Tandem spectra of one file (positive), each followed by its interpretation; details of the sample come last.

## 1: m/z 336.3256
Large (10-100%): 319.2989	336.3257 [C22H42NO+ (precursor)]	95.0859 [C7H11+]	81.0704 [C6H9+]	83.0860 [C6H11+]	69.0706 [C5H9+]	67.0549 [C5H7+]	109.1013 [C8H13+]	83.0496 [C5H7O+]	97.1015 [C7H13+]
Which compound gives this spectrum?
Composition C22H42NO+; not identified further. Confidence 0.99. RT 249 s.

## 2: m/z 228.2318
Large (10-100%): 228.2317 [C14H30NO+ (precursor)]	71.0861 [C5H11+]	95.0858 [C7H11+]	57.0706 [C4H9+]	109.1014 [C8H13+] | Small (0-10%): 83.0860 [C6H11+]	175.1478	85.1016 [C6H13+]	186.0576	97.1014 [C7H13+]
What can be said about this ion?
Likely formula C14H29NO ([M+H]+, ion C14H30NO+). Confidence 0.75. RT 249 s.

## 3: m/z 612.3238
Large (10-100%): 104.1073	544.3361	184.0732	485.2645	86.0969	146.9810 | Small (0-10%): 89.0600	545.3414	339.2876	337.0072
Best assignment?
Low-mass fragments fit 104.1073 C5H14NO+, 89.0600 C4H9O2+, 86.0969 C5H12N+. Often a marker: 104.1073 (choline); isomers are possible. Formula: undetermined. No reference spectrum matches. RT 250 s.

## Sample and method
Sample origin: Homo sapiens
Mass spectrometer: Q-Exactive MS
Study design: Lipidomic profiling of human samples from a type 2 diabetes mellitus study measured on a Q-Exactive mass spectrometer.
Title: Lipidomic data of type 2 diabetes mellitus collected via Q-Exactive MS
Keywords: metabolomics
